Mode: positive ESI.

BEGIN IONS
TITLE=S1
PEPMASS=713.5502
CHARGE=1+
81.070 36
95.086 57 C7H11+
107.085 26
109.101 54 C8H13+
121.101 47 C9H13+
123.117 38
133.101 21
135.117 45 C10H15+
147.116 26
149.132 53 C11H17+
161.132 25
163.148 33
175.148 27
177.164 27
189.164 32
197.080 999 C10H13O4+
203.179 36
237.112 47 C13H17O4+
713.545 205 C48H73O4+ precursor
END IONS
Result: Best ion formula, uncertain: C48H73O4+. Confidence 0.55. tR 14.6 min. Energy setting: 25.

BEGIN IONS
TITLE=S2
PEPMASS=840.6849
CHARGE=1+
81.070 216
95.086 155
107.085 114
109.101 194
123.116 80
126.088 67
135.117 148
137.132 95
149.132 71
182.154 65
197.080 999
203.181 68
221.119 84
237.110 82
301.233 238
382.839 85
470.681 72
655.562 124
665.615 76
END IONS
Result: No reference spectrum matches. Formula: undetermined. Fragments with one fitting formula: 135.117 C10H15+, 123.116 C9H15+, 109.101 C8H13+, 107.085 C8H11+, 95.086 C7H11+, 81.070 C6H9+. tR 14.6 min. Energy setting: 25.

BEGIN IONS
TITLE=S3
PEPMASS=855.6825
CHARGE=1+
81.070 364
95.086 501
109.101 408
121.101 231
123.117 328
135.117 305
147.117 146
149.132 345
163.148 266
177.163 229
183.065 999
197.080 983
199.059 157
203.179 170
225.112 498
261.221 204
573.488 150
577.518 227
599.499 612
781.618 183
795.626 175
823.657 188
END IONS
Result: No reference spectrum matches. Formula: undetermined. Mass differences fit CH4O to 823.657. Fragments with one fitting formula: 163.148 C12H19+, 149.132 C11H17+, 147.117 C11H15+, 135.117 C10H15+, 123.117 C9H15+, 121.101 C9H13+, 109.101 C8H13+, 95.086 C7H11+, 81.070 C6H9+. tR 14.6 min. Energy setting: 25.

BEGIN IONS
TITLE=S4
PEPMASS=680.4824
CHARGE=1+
144.915 38
283.262 236
301.231 142
424.353 60
439.202 112 C26H32O4P+
442.366 61
495.265 824 C30H40O4P+
551.327 905 C34H48O4P+
607.391 999 C38H56O4P+ (C4H11N lost)
662.661 126
663.453 586 C42H64O4P+ (NH3 lost)
END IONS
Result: [M+NH4]+ of C42H63O4P; probably Tris(2,4-di-tert-butylphenyl)phosphate, CC(C)(C)c1ccc(OP(=O)(Oc2ccc(C(C)(C)C)cc2C(C)(C)C)Oc2ccc(C(C)(C)C)cc2C(C)(C)C)c(C(C)(C)C)c1 or a near isomer. Confidence 0.75. tR 14.5 min. Energy setting: 25.
Structure candidates for C42H63O4P [M+NH4]+, most likely first: 0.35 Tris(2,4-di-tert-butylphenyl)phosphate, CC(C)(C)c1ccc(OP(=O)(Oc2ccc(C(C)(C)C)cc2C(C)(C)C)Oc2ccc(C(C)(C)C)cc2C(C)(C)C)c(C(C)(C)C)c1; 0.04 tris(3,5-ditert-butylphenyl) phosphate, CC(C)(C)c1cc(OP(=O)(Oc2cc(C(C)(C)C)cc(C(C)(C)C)c2)Oc2cc(C(C)(C)C)cc(C(C)(C)C)c2)cc(C(C)(C)C)c1; 0.61 something else

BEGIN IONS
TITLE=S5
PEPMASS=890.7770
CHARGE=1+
81.070 672 C6H9+
83.086 362 C6H11+
93.070 376 C7H9+
95.086 618 C7H11+
107.086 330 C8H11+
109.101 401 C8H13+
121.101 397 C9H13+
161.132 363 C12H17+
163.148 322 C12H19+
243.210 362
261.221 890 C18H29O+
337.273 346 C21H37O3+
573.486 525 C37H65O4+
575.502 699 C37H67O4+
577.517 975
591.503 376
595.471 649
597.488 533
599.503 999
603.535 359 C39H71O4+
617.511 458
855.741 354
END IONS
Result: Composition C55H104NO7+; not identified further. Confidence 0.93. tR 14.6 min. Energy setting: 25.

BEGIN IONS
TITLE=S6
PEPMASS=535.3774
81.071 53 C6H9+
95.086 83 C7H11+
109.101 73 C8H13+
121.102 44 C9H13+
123.117 33
133.101 36
135.116 52 C10H15+
147.116 49 C11H15+
149.132 35
161.132 75 C12H17+
163.148 36
175.149 43 C13H19+
189.164 32
197.059 45 C13H9O2+
197.080 999 C10H13O4+
203.179 35
215.178 40
237.113 50 C13H17O4+
285.256 33
301.202 54
301.243 95
535.375 354 C35H51O4+ precursor
END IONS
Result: Best ion formula, uncertain: C35H51O4+. Confidence 0.69. tR 14.7 min. Energy setting: 25.

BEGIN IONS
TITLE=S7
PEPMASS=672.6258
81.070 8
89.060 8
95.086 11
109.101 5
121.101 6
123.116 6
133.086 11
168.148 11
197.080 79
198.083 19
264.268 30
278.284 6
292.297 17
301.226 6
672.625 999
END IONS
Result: Composition C42H83NNaO3+; not identified further. Another ion of the same compound would help confirm this. tR 14.7 min. Energy setting: 25.

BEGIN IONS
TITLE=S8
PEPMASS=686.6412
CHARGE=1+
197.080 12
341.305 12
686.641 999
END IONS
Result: Composition C43H85NNaO3+; not identified further. Another ion of the same compound would help confirm this. tR 14.6 min. Energy setting: 25.

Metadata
Source: Mus musculus
Instrument: Thermo Q Exactive Plus Orbitrap
Study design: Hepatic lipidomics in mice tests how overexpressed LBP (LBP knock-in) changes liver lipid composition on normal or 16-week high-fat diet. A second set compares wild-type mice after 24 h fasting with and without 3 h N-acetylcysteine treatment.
Method: positive mode, reversed phase C18
Genotype: wild type
Treatment: 24 h fasting then N-acetylcysteine
Material: liver
Time: 3 h NAC
Data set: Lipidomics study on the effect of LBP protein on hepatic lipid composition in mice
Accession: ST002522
